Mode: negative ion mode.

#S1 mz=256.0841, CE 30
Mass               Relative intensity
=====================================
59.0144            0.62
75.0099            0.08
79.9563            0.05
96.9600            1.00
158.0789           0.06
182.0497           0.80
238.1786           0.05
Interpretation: Small ions: 75.0099 C2H3O3-, 59.0144 C2H3O2-. Formula candidates: C8H18NO6S- 0.35. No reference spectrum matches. tR 1.9 min.

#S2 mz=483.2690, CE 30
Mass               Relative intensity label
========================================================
145.0107           0.08
152.9931           0.08
153.0030           0.05
245.0395           0.17
247.1701           0.23               C16H23O2-
253.0978           0.07               C13H18O3P-
255.2332           1.00               C16H31O2-
419.0664           0.11
483.2717           0.63               C22H44O9P- (precursor)
Interpretation: Likely the lipid LPG 16:0 (C22H45O9P, [M-H]-). Estimated probability 0.75. tR 1.9 min.

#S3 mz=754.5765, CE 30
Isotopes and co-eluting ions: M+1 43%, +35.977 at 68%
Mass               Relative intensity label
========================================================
89.0240            0.01               C3H5O3-
119.0348           0.01               C4H7O4-
179.0541           0.01               C6H11O6-
299.2574           0.01               C18H35O3-
303.2324           0.01               C20H31O2-
546.4875           0.01               C35H64NO3-
574.5155           0.06               C37H68NO3- loss of C6H12O6
592.5355           0.03               C37H70NO4- loss of C6H10O5
726.5172           0.01
726.5530           0.03               C41H76NO9- loss of C2H4
754.5805           1.00               C43H80NO9- (precursor)
Interpretation: Likely the lipid HexCer 37:2;O3 (C43H81NO9, [M-H]-). Estimated probability 0.89. tR 1.9 min.

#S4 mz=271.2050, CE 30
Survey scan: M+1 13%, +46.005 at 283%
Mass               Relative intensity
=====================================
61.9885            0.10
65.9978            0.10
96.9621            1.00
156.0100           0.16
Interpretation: Tentative composition C19H27O-. Possibly formed in the source. Much of the strong signal is not assigned to this ion. tR 1.9 min.

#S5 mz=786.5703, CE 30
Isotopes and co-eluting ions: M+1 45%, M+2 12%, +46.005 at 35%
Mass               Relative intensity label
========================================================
726.5515           1.00               C41H76NO9- loss of C2H4O2
Interpretation: Tentative composition C43H80NO11-. A better scan would help confirm this. Estimated probability 0.87. tR 1.9 min.

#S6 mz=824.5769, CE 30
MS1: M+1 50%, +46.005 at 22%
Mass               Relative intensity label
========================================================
301.2156           0.05               C20H29O2-
750.5450           1.00
824.5786           0.08               C46H83NO9P- (precursor)
Interpretation: A weak lead: PC O-36:5, C44H80NO7P, [M+CH3COO]-. Estimated probability 0.57. tR 1.9 min.

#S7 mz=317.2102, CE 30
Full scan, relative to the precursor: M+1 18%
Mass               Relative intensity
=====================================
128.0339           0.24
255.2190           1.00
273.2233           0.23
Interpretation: Tentative composition C20H29O3-. A better scan would help confirm this. Much of the strong signal is not assigned to this ion. tR 1.9 min.

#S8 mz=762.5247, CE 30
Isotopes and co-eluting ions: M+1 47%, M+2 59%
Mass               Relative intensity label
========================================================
712.5223           0.04
726.5530           0.56               C41H76NO9- loss of HCl
762.5234           1.00               C41H77ClNO9- (precursor)
Interpretation: Likely the lipid HexCer 35:2;O3 (C41H77NO9, [M+Cl]-). Another ion of the same compound would help confirm this. Estimated probability 0.87. tR 1.9 min.

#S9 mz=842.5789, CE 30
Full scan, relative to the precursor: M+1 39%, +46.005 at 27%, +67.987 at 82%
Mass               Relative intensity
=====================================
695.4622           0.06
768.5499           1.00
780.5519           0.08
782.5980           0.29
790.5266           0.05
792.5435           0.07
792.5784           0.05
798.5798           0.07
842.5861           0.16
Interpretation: Likely the lipid PC 36:4 (C44H80NO8P, [M+CH3COO]-). What was isolated is the M+2 isotope of that ion. Estimated probability 0.74. tR 1.9 min.

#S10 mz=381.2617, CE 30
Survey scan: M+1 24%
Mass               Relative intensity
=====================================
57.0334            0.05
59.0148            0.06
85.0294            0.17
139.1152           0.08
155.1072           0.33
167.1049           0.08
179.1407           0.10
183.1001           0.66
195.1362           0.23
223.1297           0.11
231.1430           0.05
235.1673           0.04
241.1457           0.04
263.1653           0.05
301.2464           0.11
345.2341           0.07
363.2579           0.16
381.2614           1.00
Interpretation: Composition C22H37O5-; not identified further. A better scan would help confirm this. tR 1.9 min.

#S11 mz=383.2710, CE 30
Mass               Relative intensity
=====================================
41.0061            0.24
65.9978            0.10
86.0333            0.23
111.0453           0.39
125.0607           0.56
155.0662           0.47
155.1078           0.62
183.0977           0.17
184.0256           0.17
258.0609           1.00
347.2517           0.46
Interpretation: Tentative composition C22H37O5-. What was isolated is the M+2 isotope of that ion. The spectrum may be mixed. tR 1.9 min.

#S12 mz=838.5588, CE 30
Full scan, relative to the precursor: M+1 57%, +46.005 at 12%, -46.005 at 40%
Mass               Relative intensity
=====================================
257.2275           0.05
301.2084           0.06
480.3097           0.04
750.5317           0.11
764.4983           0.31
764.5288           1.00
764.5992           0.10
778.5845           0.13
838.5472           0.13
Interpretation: Tentative composition C46H81NO10P-. A better scan would help confirm this. tR 1.9 min.

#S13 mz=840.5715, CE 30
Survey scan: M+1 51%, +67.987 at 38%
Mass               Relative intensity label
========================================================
766.5378           1.00
780.5919           0.08
790.5322           0.05               C45H77NO8P- loss of CH6O2
840.5688           0.10               C46H83NO10P- (precursor)
Interpretation: Likely the lipid PC 36:4 (C44H80NO8P, [M+CH3COO]-). Estimated probability 0.87. tR 1.9 min.

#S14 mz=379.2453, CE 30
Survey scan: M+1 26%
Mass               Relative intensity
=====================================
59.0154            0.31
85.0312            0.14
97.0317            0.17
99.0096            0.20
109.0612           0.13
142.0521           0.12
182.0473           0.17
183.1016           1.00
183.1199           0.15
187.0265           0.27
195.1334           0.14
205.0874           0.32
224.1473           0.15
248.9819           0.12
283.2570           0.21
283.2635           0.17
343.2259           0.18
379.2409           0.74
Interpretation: Losses from the precursor: 2 H2O to 343.2259. Small ions: 99.0096 C4H3O3-, 85.0312 C4H5O2-, 59.0154 C2H3O2-. No formula scored well. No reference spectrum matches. tR 1.9 min.

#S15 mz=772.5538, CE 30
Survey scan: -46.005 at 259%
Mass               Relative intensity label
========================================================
712.5363           1.00               C40H74NO9- loss of C2H4O2
Interpretation: Tentative composition C42H78NO11-. Estimated probability 0.82. tR 1.9 min.

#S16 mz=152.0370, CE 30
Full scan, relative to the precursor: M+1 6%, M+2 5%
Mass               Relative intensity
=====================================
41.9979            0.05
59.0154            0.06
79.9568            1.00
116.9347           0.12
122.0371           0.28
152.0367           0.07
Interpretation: Small ions: 59.0154 C2H3O2-. Formula candidates: C4H10NO3S- 0.44. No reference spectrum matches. tR 2.0 min.

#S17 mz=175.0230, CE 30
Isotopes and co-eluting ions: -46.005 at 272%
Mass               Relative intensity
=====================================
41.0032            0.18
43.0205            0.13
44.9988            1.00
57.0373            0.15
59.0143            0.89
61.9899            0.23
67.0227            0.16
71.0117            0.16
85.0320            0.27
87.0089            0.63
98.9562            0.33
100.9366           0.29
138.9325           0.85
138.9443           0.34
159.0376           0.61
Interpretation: Composition C6H7O6-; not identified further. A better scan would help confirm this. Much of the strong signal is not assigned to this ion. tR 2.0 min.

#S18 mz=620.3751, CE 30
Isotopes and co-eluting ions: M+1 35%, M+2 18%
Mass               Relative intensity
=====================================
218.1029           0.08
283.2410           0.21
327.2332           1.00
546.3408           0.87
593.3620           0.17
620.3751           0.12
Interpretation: Losses from the precursor: HCN to 593.3620. Formula candidates: C34H54NO9- 0.20; C29H54N3O11- 0.10. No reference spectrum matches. tR 2.0 min.

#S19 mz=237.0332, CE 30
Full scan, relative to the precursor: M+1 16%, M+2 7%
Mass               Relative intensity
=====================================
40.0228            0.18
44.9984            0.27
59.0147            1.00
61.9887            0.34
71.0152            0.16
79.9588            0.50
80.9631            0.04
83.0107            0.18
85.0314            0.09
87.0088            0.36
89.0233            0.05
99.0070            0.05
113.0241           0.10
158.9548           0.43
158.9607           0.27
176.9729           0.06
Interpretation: Small ions: 71.0152 C3H3O2-, 59.0147 C2H3O2-. No formula scored well. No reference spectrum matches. tR 2.0 min.

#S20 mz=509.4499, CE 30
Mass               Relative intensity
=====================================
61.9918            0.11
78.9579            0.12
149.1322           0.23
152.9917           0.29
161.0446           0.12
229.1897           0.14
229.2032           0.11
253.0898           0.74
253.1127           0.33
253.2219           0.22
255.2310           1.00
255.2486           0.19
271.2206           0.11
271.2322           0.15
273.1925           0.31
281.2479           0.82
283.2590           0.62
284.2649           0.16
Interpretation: Tentative composition C32H61O4-. A better scan would help confirm this. Much of the strong signal is not assigned to this ion. The spectrum may be mixed. tR 2.0 min.

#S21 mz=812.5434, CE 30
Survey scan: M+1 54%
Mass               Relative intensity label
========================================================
738.5025           1.00               C41H73NO8P- loss of C3H6O2
752.5659           0.04
812.5323           0.04
Interpretation: Likely the lipid PC 34:4 (C42H76NO8P, [M+CH3COO]-). Estimated probability 0.87. tR 2.0 min.

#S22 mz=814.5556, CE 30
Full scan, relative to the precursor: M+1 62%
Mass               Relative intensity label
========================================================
277.2158           0.07               C18H29O2-
693.4503           0.05
694.4607           0.05               C35H69NO10P- loss of C9H12
740.5214           1.00               C41H75NO8P- loss of C3H6O2
752.5162           0.05               C42H75NO8P- loss of C2H6O2
814.5434           0.07
Interpretation: Ion C44H81NO10P-, likely [M+CH3COO]- of C42H78NO8P; structure open. Likely class: Glycerophospholipids. Estimated probability 0.75. tR 2.0 min.

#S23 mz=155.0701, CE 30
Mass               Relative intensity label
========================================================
59.0149            1.00               C2H3O2- loss of C6H8O
76.9716            0.05
Interpretation: Composition C8H11O3-; not identified further. A better scan would help confirm this. Estimated probability 0.96. The spectrum may be mixed. tR 2.0 min.
Ranked candidates for C8H12O3 [M-H]-: 0.07 2-(1-hydroxycyclohex-2-en-1-yl)acetic acid, O=C(O)CC1(O)C=CCCC1; 0.93 something else

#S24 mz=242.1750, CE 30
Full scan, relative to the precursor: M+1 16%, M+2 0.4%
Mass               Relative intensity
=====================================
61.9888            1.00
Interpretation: Composition C13H24NO3-; not identified further. A better scan would help confirm this. Estimated probability 0.96. tR 2.0 min.

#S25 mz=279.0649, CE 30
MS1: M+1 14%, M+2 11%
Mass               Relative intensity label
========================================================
79.9577            0.10
80.9677            0.12
87.0092            0.05               C3H3O3- loss of C6H12N2O3S
94.0290            0.57               C5H4NO- loss of C4H11NO5S
124.0062           0.05               C2H6NO3S- loss of C7H9NO3
136.0061           0.09               C3H6NO3S- loss of C6H9NO3
164.0381           0.10               C5H10NO3S- loss of C4H5NO3
174.0207           0.04
192.0333           0.13               C6H10NO4S- loss of C3H5NO2
202.0170           1.00               C7H8NO4S- loss of C2H7NO2
217.1191           0.07
220.0280           0.23               C7H10NO5S- loss of C2H5NO
234.0395           0.06
252.0526           0.22               C8H14NO6S- loss of HCN
Interpretation: Tentative composition C9H15N2O6S-. Estimated probability 0.76. tR 2.0 min.

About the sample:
Organism listed for the study: Galaxea fascicularis, Clavularia inflata
Instrument: ABI Sciex 6600 TripleTOF
Study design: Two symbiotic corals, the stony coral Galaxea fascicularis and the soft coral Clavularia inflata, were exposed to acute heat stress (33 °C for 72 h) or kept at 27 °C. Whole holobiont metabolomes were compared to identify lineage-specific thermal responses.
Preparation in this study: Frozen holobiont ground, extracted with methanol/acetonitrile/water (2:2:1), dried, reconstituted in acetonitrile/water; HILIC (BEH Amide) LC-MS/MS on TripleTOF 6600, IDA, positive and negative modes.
Time: 72 h
Treatment: heat stress (33 °C)
Method: HILIC, negative mode
Material: whole coral holobiont
Title: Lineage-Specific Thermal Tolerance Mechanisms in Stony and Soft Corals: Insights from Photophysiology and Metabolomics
